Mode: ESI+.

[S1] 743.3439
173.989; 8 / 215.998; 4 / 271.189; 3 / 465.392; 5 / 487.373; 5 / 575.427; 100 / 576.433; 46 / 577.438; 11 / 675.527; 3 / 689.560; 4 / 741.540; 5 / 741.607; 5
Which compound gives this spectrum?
No confident match or formula. Retention 11.3 min.

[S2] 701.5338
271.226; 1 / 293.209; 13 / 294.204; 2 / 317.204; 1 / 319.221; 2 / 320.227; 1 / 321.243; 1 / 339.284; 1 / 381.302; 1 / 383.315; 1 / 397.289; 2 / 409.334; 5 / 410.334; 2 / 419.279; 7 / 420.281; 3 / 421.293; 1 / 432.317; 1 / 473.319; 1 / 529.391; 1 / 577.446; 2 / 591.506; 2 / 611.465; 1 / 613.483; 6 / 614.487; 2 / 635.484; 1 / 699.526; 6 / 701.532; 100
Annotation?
Best ion formula, uncertain: C41H74NaO7+. Retention 11.6 min.
Peak assignments: 271.226 C16H31O3+ | 319.221 C18H32NaO3+ | 321.243 C20H33O3+ | 339.284 C19H40NaO3+ | 381.302 C23H41O4+ | 409.334 C25H45O4+ | 473.319 C27H46NaO5+ | 591.506 C39H68NaO2+

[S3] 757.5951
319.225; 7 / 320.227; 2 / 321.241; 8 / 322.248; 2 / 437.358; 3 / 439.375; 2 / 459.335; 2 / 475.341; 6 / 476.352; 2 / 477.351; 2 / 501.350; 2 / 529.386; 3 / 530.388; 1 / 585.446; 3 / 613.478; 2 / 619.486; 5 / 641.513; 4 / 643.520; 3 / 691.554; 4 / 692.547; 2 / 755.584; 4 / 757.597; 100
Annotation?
Best ion formula, uncertain: C45H82NaO7+. Retention 12.9 min.
Peak assignments: 501.350 C29H50NaO5+ | 529.386 C31H54NaO5+ | 585.446 C35H62NaO5+ | 613.478 C37H66NaO5+ | 641.513 C39H70NaO5+ | 643.520 C39H72NaO5+ | 757.597 precursor

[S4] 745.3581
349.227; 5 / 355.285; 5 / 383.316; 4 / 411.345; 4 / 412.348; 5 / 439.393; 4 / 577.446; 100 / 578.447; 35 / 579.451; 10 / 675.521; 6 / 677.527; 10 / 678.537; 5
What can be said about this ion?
Not annotated. Retention 11.6 min.

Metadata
Source given for the study: food metagenome
Instrument: maXis
Extract: ethanol
Material: cow milk
Method: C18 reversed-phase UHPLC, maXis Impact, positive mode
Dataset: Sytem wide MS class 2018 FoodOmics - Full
